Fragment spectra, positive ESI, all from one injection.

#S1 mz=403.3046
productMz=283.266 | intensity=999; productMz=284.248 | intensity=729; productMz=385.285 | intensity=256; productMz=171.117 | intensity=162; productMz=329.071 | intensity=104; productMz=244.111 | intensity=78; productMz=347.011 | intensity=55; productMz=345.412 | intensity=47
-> Best ion formula, uncertain: C22H43O6+. This scan alone may not settle the call. Observed at 1344 s.

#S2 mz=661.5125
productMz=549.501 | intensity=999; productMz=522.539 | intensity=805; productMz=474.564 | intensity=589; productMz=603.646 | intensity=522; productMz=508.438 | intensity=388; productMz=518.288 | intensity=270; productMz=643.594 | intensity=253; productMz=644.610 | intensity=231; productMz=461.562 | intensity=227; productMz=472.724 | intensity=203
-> Likely inorganic or metal-containing ion. Observed at 1237 s.

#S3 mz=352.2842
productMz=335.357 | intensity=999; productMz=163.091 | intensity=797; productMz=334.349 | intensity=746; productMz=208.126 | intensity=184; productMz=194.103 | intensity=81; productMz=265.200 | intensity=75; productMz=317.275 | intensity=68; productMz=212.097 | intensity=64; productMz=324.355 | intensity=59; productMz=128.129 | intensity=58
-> The ion is C21H38NO3+. This scan alone may not settle the call. Some main peaks are unassigned, so the spectrum may be mixed. Observed at 1229 s.

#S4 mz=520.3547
productMz=475.320 | intensity=999 | annotation=C28H46NO3P+•; productMz=419.226 | intensity=133; productMz=511.963 | intensity=42
-> Best ion formula, uncertain: C30H51NO4P+. This scan alone may not settle the call. Observed at 989 s.

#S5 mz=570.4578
productMz=133.086 | intensity=999 | annotation=C6H13O3+; productMz=483.245 | intensity=263; productMz=177.112 | intensity=241 | annotation=C8H17O4+; productMz=465.236 | intensity=169; productMz=184.074 | intensity=144 | annotation=C9H12O4+•; productMz=221.139 | intensity=57 | annotation=C10H21O5+; productMz=117.091 | intensity=51 | annotation=C6H13O2+; productMz=104.106 | intensity=47; productMz=371.227 | intensity=45 | annotation=C16H35O9+; productMz=128.954 | intensity=42
-> Ion C29H64NO9+, likely [M+NH4]+ of C29H60O9; structure open. Class: Organooxygen compounds. Observed at 1261 s.
Possible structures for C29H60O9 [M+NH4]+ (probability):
- CCCCCCCCCCCCCOCCOCCOCCOCCOCCOCCOCCOCCO 43%
- CCCCCCCCCCCC(C)OCCOCCOCCOCCOCCOCCOCCOCCO 15%
- CC(C)CCCCCCCCCCOCCOCCOCCOCCOCCOCCOCCOCCO 5%
- something else 37%

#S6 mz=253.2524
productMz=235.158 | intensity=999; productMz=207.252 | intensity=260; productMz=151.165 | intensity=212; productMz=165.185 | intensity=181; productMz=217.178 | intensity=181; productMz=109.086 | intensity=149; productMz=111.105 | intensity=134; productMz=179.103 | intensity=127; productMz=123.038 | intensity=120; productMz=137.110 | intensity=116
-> The ion is C17H33O+. This scan alone may not settle the call. Some main peaks are unassigned, so the spectrum may be mixed. Observed at 1122 s.

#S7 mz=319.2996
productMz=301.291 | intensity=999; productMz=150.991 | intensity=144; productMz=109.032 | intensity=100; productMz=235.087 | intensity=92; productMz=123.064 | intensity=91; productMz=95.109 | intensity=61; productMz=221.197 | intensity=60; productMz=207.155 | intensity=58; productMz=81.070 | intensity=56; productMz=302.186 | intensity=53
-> The ion is C22H39O+. This scan alone may not settle the call. Observed at 1273 s.

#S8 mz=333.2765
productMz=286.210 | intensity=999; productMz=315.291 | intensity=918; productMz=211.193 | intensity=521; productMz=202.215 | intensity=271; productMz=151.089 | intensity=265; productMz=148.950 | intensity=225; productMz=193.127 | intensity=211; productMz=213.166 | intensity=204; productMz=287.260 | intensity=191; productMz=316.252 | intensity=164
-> Best ion formula, uncertain: C20H38NaO2+. Another ion of the same compound would help confirm this. Some main peaks are unassigned, so the spectrum may be mixed. Observed at 1157 s.

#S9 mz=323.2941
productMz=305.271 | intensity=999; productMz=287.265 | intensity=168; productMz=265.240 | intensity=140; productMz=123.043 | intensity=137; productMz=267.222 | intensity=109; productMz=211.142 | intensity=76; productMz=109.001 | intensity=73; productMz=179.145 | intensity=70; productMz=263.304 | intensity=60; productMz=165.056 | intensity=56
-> The ion is C21H39O2+. This scan alone may not settle the call. Some main peaks are unassigned, so the spectrum may be mixed. Observed at 1332 s.

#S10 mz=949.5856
productMz=475.354 | intensity=999 | annotation=C26H52O5P+; productMz=363.188 | intensity=597; productMz=419.282 | intensity=529; productMz=307.122 | intensity=136 | annotation=C13H25O4P2+; productMz=251.018 | intensity=81
-> Best ion formula, uncertain: C56H87O8P2+. Another ion of the same compound would help confirm this. Observed at 1164 s.

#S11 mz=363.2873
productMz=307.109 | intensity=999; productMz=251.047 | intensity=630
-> Best ion formula, uncertain: C21H40NaO3+. Another ion of the same compound would help confirm this. Some main peaks are unassigned, so the spectrum may be mixed. Observed at 1158 s.

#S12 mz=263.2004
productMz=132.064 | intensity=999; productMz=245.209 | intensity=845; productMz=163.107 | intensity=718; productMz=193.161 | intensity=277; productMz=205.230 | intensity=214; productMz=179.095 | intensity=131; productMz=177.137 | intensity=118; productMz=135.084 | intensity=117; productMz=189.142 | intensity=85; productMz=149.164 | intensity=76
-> The ion is C17H27O2+. This scan alone may not settle the call. Some main peaks are unassigned, so the spectrum may be mixed. Observed at 1078 s.

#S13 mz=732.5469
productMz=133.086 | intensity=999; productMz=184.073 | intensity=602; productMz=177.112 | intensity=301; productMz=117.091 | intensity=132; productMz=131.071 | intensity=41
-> By mass alone: 133.086 C6H13O3+, 117.091 C6H13O2+. Observed at 1049 s.

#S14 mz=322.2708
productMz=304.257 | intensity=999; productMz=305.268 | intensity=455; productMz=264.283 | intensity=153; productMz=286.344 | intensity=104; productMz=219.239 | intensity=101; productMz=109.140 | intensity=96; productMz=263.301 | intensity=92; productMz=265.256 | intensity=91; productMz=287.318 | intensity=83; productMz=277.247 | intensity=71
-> Best ion formula, uncertain: C18H37NNaO2+. Another ion of the same compound would help confirm this. Observed at 1272 s.

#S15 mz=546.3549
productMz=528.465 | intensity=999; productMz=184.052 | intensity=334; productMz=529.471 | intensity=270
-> The ion is C28H53NO7P+. This scan alone may not settle the call. Some main peaks are unassigned, so the spectrum may be mixed. Observed at 1176 s.

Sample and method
Sample origin: Homo sapiens
MS platform: LTQ Orbitrap Velos
Treatment: icMERS-CoV infection
Time: 0 h
Method: lipidomics LC-MS/MS, positive mode, HSS T3, LTQ Orbitrap Velos
Material: primary lung fibroblasts
Study: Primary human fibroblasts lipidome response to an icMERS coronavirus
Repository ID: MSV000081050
